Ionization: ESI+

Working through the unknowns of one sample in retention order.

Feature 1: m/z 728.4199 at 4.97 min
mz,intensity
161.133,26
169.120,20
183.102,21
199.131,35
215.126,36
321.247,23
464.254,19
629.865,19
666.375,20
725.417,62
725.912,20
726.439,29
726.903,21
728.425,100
No confident formula. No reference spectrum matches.

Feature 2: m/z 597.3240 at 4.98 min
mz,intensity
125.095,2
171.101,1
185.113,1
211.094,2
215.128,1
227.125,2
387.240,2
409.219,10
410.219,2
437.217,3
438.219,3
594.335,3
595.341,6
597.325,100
Composition C29H50NaO11+; not identified further. Another ion of the same compound would help confirm this.

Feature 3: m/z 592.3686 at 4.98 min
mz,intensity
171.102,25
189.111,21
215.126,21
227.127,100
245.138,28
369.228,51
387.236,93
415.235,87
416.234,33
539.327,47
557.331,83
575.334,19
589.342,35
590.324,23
Composition C29H54NO11+; not identified further. A better scan would help confirm this.

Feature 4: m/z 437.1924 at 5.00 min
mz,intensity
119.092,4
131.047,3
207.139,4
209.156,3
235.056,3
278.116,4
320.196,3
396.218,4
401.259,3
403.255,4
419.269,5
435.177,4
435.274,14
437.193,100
Ion formula probably C24H30NaO6+. A better scan would help confirm this.

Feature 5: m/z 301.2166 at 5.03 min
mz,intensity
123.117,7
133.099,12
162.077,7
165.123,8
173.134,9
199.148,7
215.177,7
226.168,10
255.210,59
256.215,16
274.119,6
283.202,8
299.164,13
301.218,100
Neutral losses: CH2O2 to 255.210. Fragments with one fitting formula: 123.117 C9H15+. Candidate ion formulas, none certain: C20H29O2+, score 0.08. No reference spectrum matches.

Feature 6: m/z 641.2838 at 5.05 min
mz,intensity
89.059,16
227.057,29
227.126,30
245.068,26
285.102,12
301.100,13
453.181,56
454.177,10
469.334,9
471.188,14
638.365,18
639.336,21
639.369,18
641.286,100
No confident formula. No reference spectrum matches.

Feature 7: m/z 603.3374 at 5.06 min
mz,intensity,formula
125.096,12,C8H13O+
153.089,7,
171.101,18,C9H15O3+
189.114,7,
227.128,60,C12H19O4+
228.131,9,
397.221,46,C21H33O7+
398.226,10,
415.233,100,C21H35O8+
416.237,26,
567.316,39,C30H47O10+ (2 H2O lost)
568.320,13,
585.326,43,C30H49O11+ (H2O lost)
586.332,16,
Ion formula probably C30H51O12+.

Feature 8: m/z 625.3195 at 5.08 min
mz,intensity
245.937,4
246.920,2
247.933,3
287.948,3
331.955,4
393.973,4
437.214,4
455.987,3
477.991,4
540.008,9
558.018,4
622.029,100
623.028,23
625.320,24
Ion formula probably C30H50NaO12+. Another ion of the same compound would help confirm this. Some main peaks are unassigned, so the spectrum may be mixed.
